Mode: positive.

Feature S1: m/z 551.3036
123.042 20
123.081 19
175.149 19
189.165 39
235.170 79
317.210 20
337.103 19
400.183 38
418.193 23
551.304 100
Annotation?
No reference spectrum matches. Formula: undetermined. Elutes at 398 s.

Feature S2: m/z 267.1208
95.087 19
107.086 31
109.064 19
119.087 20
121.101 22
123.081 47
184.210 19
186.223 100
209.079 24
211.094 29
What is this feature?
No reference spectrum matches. Formula: undetermined. Fragments with one fitting formula: 95.087 C7H11+. Elutes at 400 s.

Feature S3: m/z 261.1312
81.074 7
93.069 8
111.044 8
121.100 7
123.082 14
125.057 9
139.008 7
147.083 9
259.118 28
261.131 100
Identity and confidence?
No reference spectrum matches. Formula candidates: C16H21OS+, score 0.51. Assuming C16H21OS+: fragment formulas: 147.083 C7H15OS+, 121.100 C9H13+, 93.069 C7H9+. Elutes at 412 s.

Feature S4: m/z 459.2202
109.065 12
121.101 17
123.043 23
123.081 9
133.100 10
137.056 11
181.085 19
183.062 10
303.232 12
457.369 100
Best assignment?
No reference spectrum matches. Formula: undetermined. Elutes at 419 s.

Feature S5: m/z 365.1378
95.087 10 C7H11+
121.101 12 C9H13+
123.043 11
123.081 14
191.070 10
209.080 12
237.112 10
307.156 11
363.177 12
365.139 100 precursor
What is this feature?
Tentative composition C20H22NaO5+. A better scan would help confirm this. Estimated probability 0.65. Elutes at 420 s.

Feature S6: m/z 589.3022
123.043 7
180.102 47 C10H14NO2+
197.079 6
299.140 100
300.145 24
301.156 19
303.170 19
343.166 11
464.219 21
465.224 9
What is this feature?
Ion C33H41N4O6+, likely [M+H]+ of C33H40N4O6; structure open. Likely class: Tetrapyrroles and derivatives. Estimated probability 0.81. Elutes at 422 s.
Candidates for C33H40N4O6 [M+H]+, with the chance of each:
C=CC1=C(C)C(Cc2[nH]c(Cc3[nH]c(CC4NC(=O)C(C)=C4C=C)c(C)c3CCC(=O)O)c(CCC(=O)O)c2C)NC1=O: 22%
not listed: 78%

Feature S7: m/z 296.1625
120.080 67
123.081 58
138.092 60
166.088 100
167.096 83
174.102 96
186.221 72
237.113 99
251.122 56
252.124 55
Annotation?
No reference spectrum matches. Formula: undetermined. Elutes at 427 s.

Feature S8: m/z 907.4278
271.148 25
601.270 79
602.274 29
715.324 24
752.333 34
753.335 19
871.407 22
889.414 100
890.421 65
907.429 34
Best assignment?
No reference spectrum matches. Formula: undetermined. Precursor loses H2O to 889.414, 2 H2O to 871.407. Elutes at 435 s.

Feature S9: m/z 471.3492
135.118 6 C10H15+
149.097 4 C10H13O+
175.149 6 C13H19+
177.165 4 C13H21+
189.165 9 C14H21+
217.160 5 C15H21O+
235.170 11 C15H23O2+
317.213 13 C20H29O3+ loss of C10H18O
407.334 4 C29H43O+ loss of CH2O2 + H2O
471.349 100 precursor
Annotation?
The ion is C30H47O4+. A better scan would help confirm this. Estimated probability 0.98. Elutes at 436 s.

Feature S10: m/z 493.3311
123.080 12
169.086 9 C9H13O3+
179.069 9
181.084 10 C8H14NaO3+
197.079 8 C8H14NaO4+
490.317 11
490.818 13
491.298 8
491.330 10
493.332 100
Identity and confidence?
Tentative composition C30H46NaO4+. Another ion of the same compound would help confirm this. Estimated probability 0.66. Elutes at 440 s.

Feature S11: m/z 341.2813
95.088 27
105.034 100 C7H5O+
109.102 31 C8H13+
121.101 25 C9H13+
123.082 30
159.118 40 C12H15+ loss of C12H22O
163.076 57
171.116 25 C13H15+ loss of C11H22O
209.078 34
323.274 55 C24H35+ loss of H2O
What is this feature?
The ion is C24H37O+. A better scan would help confirm this. Estimated probability 0.97. Elutes at 443 s.

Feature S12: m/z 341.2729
95.085 18 C7H11+
105.034 100 C7H5O+
121.103 24 C9H13+
123.081 20
137.095 21 C9H13O+
139.008 25
159.118 19 C12H15+ loss of C8H22O4
163.075 66 C10H11O2+ loss of C10H26O2
183.064 29
209.081 53
Annotation?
Tentative composition C20H37O4+. A better scan would help confirm this. Estimated probability 0.65. Elutes at 445 s.

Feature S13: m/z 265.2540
79.055 37 C6H7+ loss of C12H26O
81.071 75 C6H9+ loss of C12H24O
83.086 49 C6H11+ loss of C12H22O
93.071 92 C7H9+ loss of C11H24O
95.087 100 C7H11+ loss of C11H22O
107.087 69 C8H11+ loss of C10H22O
109.102 59 C8H13+ loss of C10H20O
121.102 82 C9H13+ loss of C9H20O
135.118 59 C10H15+ loss of C8H18O
265.253 39 precursor
What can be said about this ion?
The ion is C18H33O+. Likely class: Fatty Acyls. A better scan would help confirm this. Estimated probability 0.94. Elutes at 456 s.

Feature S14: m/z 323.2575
83.087 47 C6H11+
95.087 65 C7H11+
97.102 44 C7H13+
107.085 57 C8H11+
109.102 41 C8H13+
121.102 100 C9H13+
135.117 72 C10H15+ loss of C8H21NaO3
139.112 47 C9H15O+ loss of C9H21NaO2
163.150 51 C12H19+ loss of C6H17NaO3
247.244 49 C18H31+ loss of H5NaO3
What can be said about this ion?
Tentative composition C18H36NaO3+. A better scan would help confirm this. Estimated probability 0.68. Elutes at 456 s.

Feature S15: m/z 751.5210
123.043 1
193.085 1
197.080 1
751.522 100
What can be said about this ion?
Tentative composition C37H76NaO13+. Another ion of the same compound would help confirm this. Estimated probability 0.69. Elutes at 459 s.

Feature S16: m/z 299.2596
71.086 49 C5H11+
79.055 29 C6H7+
81.071 98 C6H9+
95.086 83 C7H11+
107.086 40 C8H11+ loss of C10H24O3
109.102 62 C8H13+ loss of C10H22O3
123.118 71 C9H15+ loss of C9H20O3
133.102 29 C10H13+ loss of C8H22O3
141.128 100 C9H17O+ loss of C9H18O2
147.117 26 C11H15+ loss of C7H20O3
What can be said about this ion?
[M+H]+ of C18H34O3; best candidate, uncertain: 10-Oxooctadecanoic acid, CCCCCCCCC(=O)CCCCCCCCC(=O)O. Likely class: Fatty Acyls. Estimated probability 0.65. Elutes at 466 s.
Candidates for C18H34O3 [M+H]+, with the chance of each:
10-Oxooctadecanoic acid, CCCCCCCCC(=O)CCCCCCCCC(=O)O: 65%
not listed: 35%

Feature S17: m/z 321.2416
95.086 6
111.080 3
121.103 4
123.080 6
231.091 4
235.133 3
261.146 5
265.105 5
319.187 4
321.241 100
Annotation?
The ion is C18H34NaO3+. Another ion of the same compound would help confirm this. Elutes at 467 s.

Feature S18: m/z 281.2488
71.086 32 C5H11+
79.055 47 C6H7+
81.071 100 C6H9+
91.055 29 C7H7+ loss of C11H26O2
93.071 36 C7H9+ loss of C11H24O2
95.086 95 C7H11+ loss of C11H22O2
105.071 34 C8H9+ loss of C10H24O2
107.086 52 C8H11+ loss of C10H22O2
109.102 51 C8H13+ loss of C10H20O2
121.102 27 C9H13+ loss of C9H20O2
Best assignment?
Tentatively the lipid FA 18:1;O (C18H34O3, [M+H-H2O]+). Estimated probability 0.57. Elutes at 467 s.

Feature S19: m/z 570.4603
89.061 79 C4H9O2+
123.043 79 C7H7O2+
133.086 100 C6H13O3+
177.113 47 C8H17O4+
181.086 53 C10H13O3+
197.079 72 C10H13O4+
209.079 43 C11H13O4+
267.124 46
271.116 62
325.202 51
Identity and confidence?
Ion C29H64NO9+, likely [M+NH4]+ of C29H60O9; structure open. A better scan would help confirm this. Estimated probability 0.79. Elutes at 469 s.

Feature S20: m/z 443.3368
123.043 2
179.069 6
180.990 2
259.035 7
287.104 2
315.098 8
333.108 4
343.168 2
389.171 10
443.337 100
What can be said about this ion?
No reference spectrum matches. Formula: undetermined. Elutes at 472 s.

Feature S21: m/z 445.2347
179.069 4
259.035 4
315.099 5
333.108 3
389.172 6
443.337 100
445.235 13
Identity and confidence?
Tentative composition C20H39NaO7P+. Some main peaks are unassigned, so the spectrum may be mixed. Elutes at 473 s.

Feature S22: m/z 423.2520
123.042 4
123.082 4
134.985 20 C3H4O4P+
152.996 39 C3H6O5P+
162.980 38 C4H4O5P+
180.990 100 C4H6O6P+
181.994 7
199.000 13 C4H8O7P+
237.054 5 C8H14O6P+ loss of C12H26O
237.108 4
Which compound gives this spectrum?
[M+H]+ of C20H39O7P; best candidate, uncertain: dibutyl 2-dibutoxyphosphorylbutanedioate, CCCCOC(=O)CC(C(=O)OCCCC)P(=O)(OCCCC)OCCCC. A better scan would help confirm this. Estimated probability 0.57. Elutes at 473 s.
Candidates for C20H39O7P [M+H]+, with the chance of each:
dibutyl 2-dibutoxyphosphorylbutanedioate, CCCCOC(=O)CC(C(=O)OCCCC)P(=O)(OCCCC)OCCCC: 57%
not listed: 43%

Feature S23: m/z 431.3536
111.082 7 C7H11O+
113.061 5 C6H9O2+
123.043 6 C7H7O2+
123.082 11
151.076 100 C9H11O2+
152.079 14
165.089 7
191.111 5
205.125 6
209.080 6
Which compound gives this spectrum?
Tentative composition C28H47O3+. Estimated probability 0.79. Elutes at 476 s.
Candidates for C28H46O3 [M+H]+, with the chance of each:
Cc1c(O)cc2c(c1C)OC(C)(C(=O)CCC(C)CCCC(C)CCCC(C)C)CC2 (in silico): 8%
Cc1c(O)cc2c(c1C)OC(C)(CCCC(C)CCCC(C)CCCC(C)C)CC2=O: 5%
Cc1cc(O)c(C=O)c2c1OC(C)(CCCC(C)CCCC(C)CCCC(C)C)CC2: 4%
Cc1c(O)cc2c(c1C)OC(C)(CCCC(C)CCCC(C)CCCC(C)C=O)CC2 (in silico): 3%
not listed: 80%

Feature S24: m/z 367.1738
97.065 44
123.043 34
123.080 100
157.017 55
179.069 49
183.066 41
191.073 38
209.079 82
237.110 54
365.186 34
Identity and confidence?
Tentative composition C19H23N6S+. A better scan would help confirm this. Elutes at 479 s.

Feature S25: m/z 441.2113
121.101 60 C9H13+
123.042 100 C5H8NaO2+
123.082 67
159.118 58 C12H15+
177.092 59 C11H13O2+
209.079 71
223.095 57
235.131 54
237.113 64
255.119 72 C11H20NaO5+ loss of C9H14O4
Annotation?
Ion C20H34NaO9+, likely [M+Na]+ of C20H34O9; structure open. A better scan would help confirm this. Estimated probability 0.79. Elutes at 484 s.

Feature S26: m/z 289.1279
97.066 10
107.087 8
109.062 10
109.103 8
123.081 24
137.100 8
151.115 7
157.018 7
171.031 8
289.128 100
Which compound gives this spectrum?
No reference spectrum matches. Formula: undetermined. Precursor loses C6H12O6 to 109.062. Fragments with one fitting formula: 109.103 C8H13+, 107.087 C8H11+. Elutes at 486 s.

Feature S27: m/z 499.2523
123.043 100
123.082 43
177.090 26
181.083 24 C8H14NaO3+
195.101 35
197.081 31
237.111 31
253.106 28
255.121 32
267.119 24
What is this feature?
Tentative composition C23H40NaO10+. Estimated probability 0.56. Elutes at 490 s.

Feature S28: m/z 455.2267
95.087 36 C7H11+
97.066 37 C6H9O+
123.042 100 C5H8NaO2+
139.073 40 C6H12NaO2+
179.106 46
181.084 65 C8H14NaO3+
209.079 58
237.111 71
251.128 43
267.123 50
Annotation?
Ion C21H36NaO9+, likely [M+Na]+ of C21H36O9; structure open. A better scan would help confirm this. Estimated probability 0.83. Elutes at 493 s.

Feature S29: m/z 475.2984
123.041 10
123.082 10
209.081 10
251.047 88
252.049 11
255.122 11
307.110 100 C16H20O4P+ loss of C12H24
308.114 20
363.173 70 C20H28O4P+ loss of C8H16
364.174 15
What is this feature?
[M+H]+ of C28H43O4P; best candidate, uncertain: bis(2,4-ditert-butylphenyl) hydrogen phosphate, CC(C)(C)c1ccc(OP(=O)(O)Oc2ccc(C(C)(C)C)cc2C(C)(C)C)c(C(C)(C)C)c1. Likely class: Organic phosphoric acids and derivatives. Estimated probability 0.66. Elutes at 501 s.
Candidates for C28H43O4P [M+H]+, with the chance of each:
bis(2,4-ditert-butylphenyl) hydrogen phosphate, CC(C)(C)c1ccc(OP(=O)(O)Oc2ccc(C(C)(C)C)cc2C(C)(C)C)c(C(C)(C)C)c1: 66%
not listed: 34%

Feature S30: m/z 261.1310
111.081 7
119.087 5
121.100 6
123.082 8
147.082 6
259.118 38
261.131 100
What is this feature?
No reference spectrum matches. Formula candidates: C16H21OS+, score 0.68; C12H21O6+, score 0.25. Assuming C16H21OS+: fragments: 147.082 C10H11O+, 121.100 C9H13+, 111.081 C7H11O+. Elutes at 512 s.

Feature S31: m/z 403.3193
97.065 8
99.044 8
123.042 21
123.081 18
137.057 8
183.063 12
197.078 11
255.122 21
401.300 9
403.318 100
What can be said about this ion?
Tentative composition C26H43O3+. A better scan would help confirm this. Elutes at 513 s.

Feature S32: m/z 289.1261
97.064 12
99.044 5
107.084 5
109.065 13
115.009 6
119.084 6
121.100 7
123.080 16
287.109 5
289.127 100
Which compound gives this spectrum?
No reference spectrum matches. Formula candidates: C11H22NaO7+, score 0.25. Precursor loses C6H12O6 to 109.065. Elutes at 519 s.

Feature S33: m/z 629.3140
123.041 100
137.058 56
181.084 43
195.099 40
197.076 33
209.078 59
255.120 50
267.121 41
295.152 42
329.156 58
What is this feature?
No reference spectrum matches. Formula candidates: C29H50NaO13+, score 0.11. Elutes at 534 s.

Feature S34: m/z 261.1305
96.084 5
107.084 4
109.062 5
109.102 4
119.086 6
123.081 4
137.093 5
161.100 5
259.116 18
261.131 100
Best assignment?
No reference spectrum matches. Formula candidates: C16H21OS+, score 0.49. Fragments with one fitting formula: 109.102 C8H13+. Elutes at 542 s.

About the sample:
Source: Homo sapiens
MS platform: maXis
Sample metadata: extract: 90% ethanol, resuspended in 50% methanol; material: feces (swab extract); method: C18 RP-UHPLC, positive ESI, Bruker maXis Impact HD
Project: feeding study
Keywords: human, fecal, swab wash test
Accession: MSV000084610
